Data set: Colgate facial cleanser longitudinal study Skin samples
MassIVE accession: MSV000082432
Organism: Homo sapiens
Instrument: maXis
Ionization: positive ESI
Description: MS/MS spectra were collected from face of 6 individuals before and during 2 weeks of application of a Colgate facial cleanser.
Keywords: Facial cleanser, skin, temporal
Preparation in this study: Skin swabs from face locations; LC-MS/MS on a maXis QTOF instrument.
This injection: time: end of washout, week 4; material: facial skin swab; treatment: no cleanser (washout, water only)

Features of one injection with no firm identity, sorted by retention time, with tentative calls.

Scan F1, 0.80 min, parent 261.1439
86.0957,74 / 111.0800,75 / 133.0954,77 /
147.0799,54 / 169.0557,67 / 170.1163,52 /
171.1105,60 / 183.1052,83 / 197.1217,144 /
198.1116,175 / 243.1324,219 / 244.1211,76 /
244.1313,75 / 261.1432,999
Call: Tentative composition C11H21N2O5+.

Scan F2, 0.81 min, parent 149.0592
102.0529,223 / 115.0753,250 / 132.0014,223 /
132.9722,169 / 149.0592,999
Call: Tentative composition C9H9O2+.

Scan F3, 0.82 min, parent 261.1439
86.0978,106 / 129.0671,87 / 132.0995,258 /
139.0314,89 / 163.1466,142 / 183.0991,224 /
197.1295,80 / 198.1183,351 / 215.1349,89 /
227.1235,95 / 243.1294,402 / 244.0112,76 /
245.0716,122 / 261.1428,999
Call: Composition C11H21N2O5+; not identified further. This scan alone may not settle the call.

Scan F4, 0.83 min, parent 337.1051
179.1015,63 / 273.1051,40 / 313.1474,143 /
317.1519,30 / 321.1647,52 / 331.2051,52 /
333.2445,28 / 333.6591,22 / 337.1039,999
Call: Tentative composition C18H18NaO5+. This ion alone may not settle the call.

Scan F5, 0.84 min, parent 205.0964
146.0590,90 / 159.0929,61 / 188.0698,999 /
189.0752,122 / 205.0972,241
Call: [M+H]+ of C11H12N2O2, probably Tryptophan, NC(Cc1c[nH]c2ccccc12)C(=O)O. This scan alone may not settle the call. Confidence 0.71.
Peak formulas, by exact mass: m/z 205.0972 C11H13N2O2+ precursor; m/z 188.0698 C11H10NO2+ (NH3 lost); m/z 146.0590 C9H8NO+ (C2H5NO lost)
Chance of each structure for C11H12N2O2 [M+H]+: Tryptophan, NC(Cc1c[nH]c2ccccc12)C(=O)O: 0.71; not listed: 0.29

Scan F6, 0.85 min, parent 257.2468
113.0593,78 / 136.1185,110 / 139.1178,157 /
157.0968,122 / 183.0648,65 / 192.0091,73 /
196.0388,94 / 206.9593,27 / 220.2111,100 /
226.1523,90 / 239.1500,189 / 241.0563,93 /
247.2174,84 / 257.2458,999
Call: Tentative composition C16H33O2+. This scan alone may not settle the call.

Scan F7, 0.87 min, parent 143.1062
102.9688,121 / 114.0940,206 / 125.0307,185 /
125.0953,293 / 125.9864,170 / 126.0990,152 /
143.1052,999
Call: C8H15O2+; most likely C8H14O2 as [M+H]+. No structure assigned.

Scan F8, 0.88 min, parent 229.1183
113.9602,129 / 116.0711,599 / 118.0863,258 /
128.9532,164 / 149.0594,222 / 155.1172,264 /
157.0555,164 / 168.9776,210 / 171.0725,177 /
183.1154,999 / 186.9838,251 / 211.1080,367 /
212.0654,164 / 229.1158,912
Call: Composition C10H17N2O4+; not identified further. This scan alone may not settle the call.

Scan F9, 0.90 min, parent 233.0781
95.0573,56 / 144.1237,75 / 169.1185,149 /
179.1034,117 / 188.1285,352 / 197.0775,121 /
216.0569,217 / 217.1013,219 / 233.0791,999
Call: Tentative composition C11H14NaO4+. This scan alone may not settle the call.

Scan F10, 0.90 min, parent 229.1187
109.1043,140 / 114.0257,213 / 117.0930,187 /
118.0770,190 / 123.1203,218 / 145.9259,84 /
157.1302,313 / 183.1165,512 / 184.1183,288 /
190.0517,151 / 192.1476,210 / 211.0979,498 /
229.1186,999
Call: Composition C10H17N2O4+; not identified further. This scan alone may not settle the call.

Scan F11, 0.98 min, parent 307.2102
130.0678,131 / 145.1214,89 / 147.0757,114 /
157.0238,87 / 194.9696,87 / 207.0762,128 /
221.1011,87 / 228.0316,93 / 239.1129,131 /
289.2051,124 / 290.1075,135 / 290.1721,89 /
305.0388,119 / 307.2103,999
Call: No annotation.

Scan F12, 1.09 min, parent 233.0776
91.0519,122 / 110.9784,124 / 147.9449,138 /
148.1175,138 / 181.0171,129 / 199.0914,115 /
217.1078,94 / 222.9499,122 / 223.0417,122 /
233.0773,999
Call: Tentative composition C11H14NaO4+. This scan alone may not settle the call.

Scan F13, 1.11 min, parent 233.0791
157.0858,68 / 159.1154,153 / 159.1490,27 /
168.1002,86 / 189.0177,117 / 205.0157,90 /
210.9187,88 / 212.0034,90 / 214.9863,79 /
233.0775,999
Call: Tentative composition C11H14NaO4+. This scan alone may not settle the call.

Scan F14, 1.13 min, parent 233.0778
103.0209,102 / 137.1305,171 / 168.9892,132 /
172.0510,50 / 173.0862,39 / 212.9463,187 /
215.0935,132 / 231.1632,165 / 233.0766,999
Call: Tentative composition C11H14NaO4+. This scan alone may not settle the call.

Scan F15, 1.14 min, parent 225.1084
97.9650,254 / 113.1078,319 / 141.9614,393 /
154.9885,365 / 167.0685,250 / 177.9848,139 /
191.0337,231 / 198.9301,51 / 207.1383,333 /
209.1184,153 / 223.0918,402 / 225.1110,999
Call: Tentative composition C10H18NaO4+. This scan alone may not settle the call. Some main peaks are unassigned, so the spectrum may be mixed.

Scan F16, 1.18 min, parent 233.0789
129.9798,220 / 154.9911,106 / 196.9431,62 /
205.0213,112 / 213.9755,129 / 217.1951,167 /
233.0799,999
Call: Tentative composition C11H14NaO4+. This scan alone may not settle the call.

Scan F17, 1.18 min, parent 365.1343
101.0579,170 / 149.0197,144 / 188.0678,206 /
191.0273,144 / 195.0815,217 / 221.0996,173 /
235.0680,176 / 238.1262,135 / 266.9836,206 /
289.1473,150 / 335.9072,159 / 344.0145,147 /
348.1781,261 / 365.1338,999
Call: Tentative composition C20H22NaO5+. This ion alone may not settle the call.

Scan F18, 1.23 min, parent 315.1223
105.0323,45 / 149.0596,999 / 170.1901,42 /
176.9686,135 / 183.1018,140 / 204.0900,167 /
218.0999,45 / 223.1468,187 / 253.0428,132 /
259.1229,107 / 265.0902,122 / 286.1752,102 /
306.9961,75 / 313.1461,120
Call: C18H19O5+; most likely C18H18O5 as [M+H]+. No structure assigned. Confidence 0.81.
Peak formulas, by exact mass: m/z 183.1018 C10H15O3+ (C8H4O2 lost); m/z 149.0596 C9H9O2+ (C9H10O3 lost); m/z 105.0323 C7H5O+
Chance of each structure for C18H18O5 [M+H]+: Diethylene glycol dibenzoate, O=C(OCCOCCOC(=O)c1ccccc1)c1ccccc1: 0.41; not listed: 0.59

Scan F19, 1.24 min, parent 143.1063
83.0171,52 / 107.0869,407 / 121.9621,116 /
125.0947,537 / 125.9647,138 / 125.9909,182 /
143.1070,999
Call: [M+H]+ of C8H14O2; best candidate, uncertain: gamma-Octanolactone, CCCCC1CCC(=O)O1.

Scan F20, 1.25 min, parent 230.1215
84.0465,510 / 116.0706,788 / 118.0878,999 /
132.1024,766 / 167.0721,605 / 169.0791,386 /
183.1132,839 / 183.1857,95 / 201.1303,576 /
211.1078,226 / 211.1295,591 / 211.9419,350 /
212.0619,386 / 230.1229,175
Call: Tentative composition C10H17N2O4+. The selected precursor is its M+1 isotope peak.

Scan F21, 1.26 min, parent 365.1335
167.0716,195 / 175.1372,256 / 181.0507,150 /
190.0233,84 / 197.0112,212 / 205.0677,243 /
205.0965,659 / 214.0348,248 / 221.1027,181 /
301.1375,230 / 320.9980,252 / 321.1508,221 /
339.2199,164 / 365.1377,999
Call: Tentative composition C20H22NaO5+. This ion alone may not settle the call. Some main peaks are unassigned, so the spectrum may be mixed.

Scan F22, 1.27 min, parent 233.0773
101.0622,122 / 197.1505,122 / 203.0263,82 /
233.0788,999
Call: Tentative composition C11H14NaO4+. This scan alone may not settle the call.

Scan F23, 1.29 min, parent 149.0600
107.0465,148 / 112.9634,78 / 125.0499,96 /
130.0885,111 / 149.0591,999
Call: Tentative composition C9H9O2+.

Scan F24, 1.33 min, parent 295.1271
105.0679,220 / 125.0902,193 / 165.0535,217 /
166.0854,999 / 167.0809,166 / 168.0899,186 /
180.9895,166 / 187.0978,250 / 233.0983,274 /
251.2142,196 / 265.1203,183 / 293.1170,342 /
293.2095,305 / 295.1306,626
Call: Tentative composition C14H19N2O5+. This scan alone may not settle the call.

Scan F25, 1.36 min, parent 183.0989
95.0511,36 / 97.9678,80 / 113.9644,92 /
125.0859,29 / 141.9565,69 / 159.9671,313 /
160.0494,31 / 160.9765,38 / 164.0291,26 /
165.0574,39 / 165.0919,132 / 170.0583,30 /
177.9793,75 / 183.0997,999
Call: Tentative composition C6H11N6O+. This scan alone may not settle the call.

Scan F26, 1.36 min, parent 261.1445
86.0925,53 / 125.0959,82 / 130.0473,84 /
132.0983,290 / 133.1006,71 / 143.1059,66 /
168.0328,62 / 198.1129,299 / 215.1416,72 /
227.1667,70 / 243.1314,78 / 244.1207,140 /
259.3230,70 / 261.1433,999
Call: [M+H]+ of C11H20N2O5; a weak lead is gamma-Glutamylleucine, CC(C)CC(NC(=O)CCC(N)C(=O)O)C(=O)O or something close to it.

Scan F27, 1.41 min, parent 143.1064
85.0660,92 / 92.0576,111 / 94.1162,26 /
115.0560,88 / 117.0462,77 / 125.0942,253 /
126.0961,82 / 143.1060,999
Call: Tentative composition C8H15O2+. This scan alone may not settle the call.

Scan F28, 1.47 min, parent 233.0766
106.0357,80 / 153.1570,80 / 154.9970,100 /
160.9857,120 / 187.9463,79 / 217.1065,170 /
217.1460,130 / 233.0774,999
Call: Tentative composition C11H14NaO4+. This scan alone may not settle the call.

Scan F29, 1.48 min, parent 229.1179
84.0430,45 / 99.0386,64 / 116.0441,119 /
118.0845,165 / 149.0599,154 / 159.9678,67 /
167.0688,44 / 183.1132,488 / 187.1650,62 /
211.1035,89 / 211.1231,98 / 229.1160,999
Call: [M+H]+ of C10H16N2O4; a weak lead is Pyroglutamylvaline, CC(C)C(NC(=O)C1CCC(=O)N1)C(=O)O or something close to it.
